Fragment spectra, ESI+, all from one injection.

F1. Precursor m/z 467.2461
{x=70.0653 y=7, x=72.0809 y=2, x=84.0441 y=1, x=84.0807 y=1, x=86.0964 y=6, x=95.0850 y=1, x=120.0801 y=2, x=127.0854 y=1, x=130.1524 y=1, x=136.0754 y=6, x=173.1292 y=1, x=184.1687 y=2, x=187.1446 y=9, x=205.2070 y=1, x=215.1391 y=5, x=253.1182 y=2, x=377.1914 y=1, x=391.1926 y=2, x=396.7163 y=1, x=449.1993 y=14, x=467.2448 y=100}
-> Low-mass fragments fit 136.0754 C8H10NO+, 120.0801 C8H10N+, 95.0850 C7H11+, 86.0964 C5H12N+, 84.0807 C5H10N+, 84.0441 C4H6NO+, 72.0809 C4H10N+, 70.0653 C4H8N+. Often a marker: 136.0754 (tyrosine immonium), 120.0801 (phenylalanine immonium), 86.0964 (leucine or isoleucine immonium); isomers are possible. Eluted at 149 s.

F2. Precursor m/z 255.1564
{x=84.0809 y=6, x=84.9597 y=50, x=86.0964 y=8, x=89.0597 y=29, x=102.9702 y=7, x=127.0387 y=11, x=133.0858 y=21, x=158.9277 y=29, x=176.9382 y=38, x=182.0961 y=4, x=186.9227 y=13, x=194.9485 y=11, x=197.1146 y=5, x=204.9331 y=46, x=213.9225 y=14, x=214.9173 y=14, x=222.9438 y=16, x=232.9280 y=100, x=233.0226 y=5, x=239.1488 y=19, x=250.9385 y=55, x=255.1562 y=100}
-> Reads as inorganic or metal-containing ion. (p = 0.80). Eluted at 150 s.

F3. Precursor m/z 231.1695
{x=71.0493 y=5 (C4H7O+ loss of C7H16N2O2), x=72.0810 y=54 (C4H10N+ loss of C7H13NO3), x=75.0442 y=6 (C3H7O2+ loss of C8H16N2O), x=84.0810 y=5 (C5H10N+ loss of C6H13NO3), x=84.9597 y=7, x=86.0964 y=100 (C5H12N+ loss of C6H11NO3), x=93.0699 y=4 (C7H9+ loss of C4H14N2O3), x=100.0755 y=7 (C5H10NO+ loss of C6H13NO2), x=107.0855 y=6 (C8H11+ loss of C3H12N2O3), x=111.0917 y=4 (C6H11N2+ loss of C5H12O3), x=121.0647 y=5 (C8H9O+ loss of C3H14N2O2), x=125.0962 y=5 (C8H13O+ loss of C3H10N2O2), x=144.0807 y=63, x=195.1380 y=6, x=196.1329 y=8 (C11H18NO2+ loss of H2O + NH3), x=203.0228 y=12, x=208.9548 y=24, x=214.1436 y=17 (C11H20NO3+ loss of NH3), x=226.9657 y=7, x=231.1705 y=5 (precursor)}
-> Likely formula C11H22N2O3 ([M+H]+, ion C11H23N2O3+). Class: Carboxylic acids and derivatives. This scan alone may not settle the call. (p = 0.92). Eluted at 150 s.
Possible structures for C11H22N2O3 [M+H]+ (probability): Valylleucine, CC(C)CC(NC(=O)C(N)C(C)C)C(=O)O, p=15%; ValylIsoleucine, CCC(C)C(NC(=O)C(N)C(C)C)C(=O)O, p=10%; other, p=75%

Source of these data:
Organism: Homo sapiens
MS platform: Q Exactive
Study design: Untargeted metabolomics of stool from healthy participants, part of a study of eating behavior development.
This injection: extract: ethanol-water (9:1); method: C18 RP-UHPLC, Q Exactive, positive mode; clinical group: healthy; material: stool
Study: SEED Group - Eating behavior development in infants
